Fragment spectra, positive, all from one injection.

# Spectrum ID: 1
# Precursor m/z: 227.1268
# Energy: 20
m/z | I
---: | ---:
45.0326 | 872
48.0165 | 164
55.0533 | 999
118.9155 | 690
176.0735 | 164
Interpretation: Ion formula probably C12H19O4+. Estimated probability 0.68. RT = 25.4 min.
Chance of each structure for C12H18O4 [M+H]+: 0.25 1,3-Butyleneglycol dimethacrylate, C=C(C)C(=O)OCCC(C)OC(=O)C(=C)C | 0.75 none of these
Annotated peaks: 55.0533 C4H7+ | 45.0326 C2H5O+

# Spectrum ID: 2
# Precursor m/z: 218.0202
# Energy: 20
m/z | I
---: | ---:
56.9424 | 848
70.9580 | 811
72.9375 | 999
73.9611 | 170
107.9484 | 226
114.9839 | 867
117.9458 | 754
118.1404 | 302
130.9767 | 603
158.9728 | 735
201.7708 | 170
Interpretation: Reads as inorganic or metal-containing ion. Estimated probability 0.65. RT = 25.4 min

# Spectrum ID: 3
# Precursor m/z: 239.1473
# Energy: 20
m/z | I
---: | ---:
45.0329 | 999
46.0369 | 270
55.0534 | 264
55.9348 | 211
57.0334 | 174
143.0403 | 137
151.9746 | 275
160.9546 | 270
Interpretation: Ion C10H23O6+, likely [M+H]+ of C10H22O6; structure open. This scan alone may not settle the call. Estimated probability 0.90. RT = 25.5 min.
Chance of each structure for C10H22O6 [M+H]+: 0.26 pentaethylene glycol, OCCOCCOCCOCCOCCO | 0.74 none of these
Annotated peaks: 57.0334 C3H5O+ | 55.0534 C4H7+ | 45.0329 C2H5O+

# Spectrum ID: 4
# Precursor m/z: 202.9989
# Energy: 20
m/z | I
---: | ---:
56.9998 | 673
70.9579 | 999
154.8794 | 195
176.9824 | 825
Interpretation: Reads as inorganic or metal-containing ion. Estimated probability 0.65. RT = 25.5 min

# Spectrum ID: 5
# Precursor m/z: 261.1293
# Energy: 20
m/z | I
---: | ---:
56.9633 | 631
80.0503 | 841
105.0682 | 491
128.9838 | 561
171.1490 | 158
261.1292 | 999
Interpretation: The ion is C10H22NaO6+. Another ion of the same compound would help confirm this. Much of the strong signal is not assigned to this ion. RT = 25.5 min

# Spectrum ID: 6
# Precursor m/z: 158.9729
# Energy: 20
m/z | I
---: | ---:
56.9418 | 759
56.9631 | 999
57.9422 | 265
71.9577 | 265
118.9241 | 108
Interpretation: Reads as inorganic or metal-containing ion. Estimated probability 0.65. RT = 25.4 min

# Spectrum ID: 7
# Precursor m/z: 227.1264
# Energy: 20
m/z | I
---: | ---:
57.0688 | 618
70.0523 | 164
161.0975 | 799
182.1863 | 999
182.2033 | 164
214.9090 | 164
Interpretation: Ion formula probably C12H19O4+. This scan alone may not settle the call. Much of the strong signal is not assigned to this ion. RT = 25.5 min

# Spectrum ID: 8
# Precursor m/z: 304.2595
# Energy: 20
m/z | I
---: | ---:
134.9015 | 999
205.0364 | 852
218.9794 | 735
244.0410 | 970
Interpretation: Ion formula probably C18H35NNaO+. Another ion of the same compound would help confirm this. Much of the strong signal is not assigned to this ion. RT = 25.5 min

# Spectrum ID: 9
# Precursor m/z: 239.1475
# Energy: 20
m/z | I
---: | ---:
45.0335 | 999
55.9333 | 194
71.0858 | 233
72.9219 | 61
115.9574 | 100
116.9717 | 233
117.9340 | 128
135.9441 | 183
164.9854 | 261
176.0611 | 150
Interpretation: Ion C10H23O6+, likely [M+H]+ of C10H22O6; structure open. This scan alone may not settle the call. Estimated probability 0.90. RT = 25.5 min.
Chance of each structure for C10H22O6 [M+H]+: 0.26 pentaethylene glycol, OCCOCCOCCOCCOCCO | 0.74 none of these
Annotated peaks: 71.0858 C5H11+ | 45.0335 C2H5O+

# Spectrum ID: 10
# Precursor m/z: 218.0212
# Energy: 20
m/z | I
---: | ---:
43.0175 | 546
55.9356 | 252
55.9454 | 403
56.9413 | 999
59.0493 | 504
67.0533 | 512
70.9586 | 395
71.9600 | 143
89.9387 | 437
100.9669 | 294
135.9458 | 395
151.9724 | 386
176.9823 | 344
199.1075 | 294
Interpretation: Reads as inorganic or metal-containing ion. Estimated probability 0.65. RT = 25.5 min

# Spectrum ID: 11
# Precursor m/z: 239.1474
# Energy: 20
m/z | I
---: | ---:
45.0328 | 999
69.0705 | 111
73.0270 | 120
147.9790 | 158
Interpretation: Ion C10H23O6+, likely [M+H]+ of C10H22O6; structure open. This scan alone may not settle the call. Estimated probability 0.90. RT = 25.5 min.
Chance of each structure for C10H22O6 [M+H]+: 0.26 pentaethylene glycol, OCCOCCOCCOCCOCCO | 0.74 none of these
Annotated peaks: 69.0705 C5H9+ | 45.0328 C2H5O+

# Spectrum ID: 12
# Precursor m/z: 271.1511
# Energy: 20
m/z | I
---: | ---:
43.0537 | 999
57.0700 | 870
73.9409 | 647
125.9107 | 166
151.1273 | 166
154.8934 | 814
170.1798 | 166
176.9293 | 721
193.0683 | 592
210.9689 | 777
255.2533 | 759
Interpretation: Low-mass fragments fit 57.0700 C4H9+, 43.0537 C3H7+. No formula scored well. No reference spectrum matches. RT = 25.5 min

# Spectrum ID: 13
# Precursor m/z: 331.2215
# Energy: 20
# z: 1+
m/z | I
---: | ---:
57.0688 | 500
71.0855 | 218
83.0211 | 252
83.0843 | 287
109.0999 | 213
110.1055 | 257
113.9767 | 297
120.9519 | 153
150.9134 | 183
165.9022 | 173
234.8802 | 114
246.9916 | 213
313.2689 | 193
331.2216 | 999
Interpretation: Ion formula probably C16H31N2O5+. This spectrum alone may not be enough to confirm it. RT = 25.4 min

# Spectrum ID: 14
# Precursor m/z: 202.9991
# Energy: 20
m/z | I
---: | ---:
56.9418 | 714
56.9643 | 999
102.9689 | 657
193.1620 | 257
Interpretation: Reads as inorganic or metal-containing ion. Estimated probability 0.65. RT = 25.5 min

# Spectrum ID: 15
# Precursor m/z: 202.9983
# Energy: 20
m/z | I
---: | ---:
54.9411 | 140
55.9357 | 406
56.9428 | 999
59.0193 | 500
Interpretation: Reads as inorganic or metal-containing ion. Estimated probability 0.65. RT = 25.5 min

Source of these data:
Species: Homo sapiens
Instrument: Bruker TIMS tof MS
Material: urine
Extract: FASP residue (concentrate)
Run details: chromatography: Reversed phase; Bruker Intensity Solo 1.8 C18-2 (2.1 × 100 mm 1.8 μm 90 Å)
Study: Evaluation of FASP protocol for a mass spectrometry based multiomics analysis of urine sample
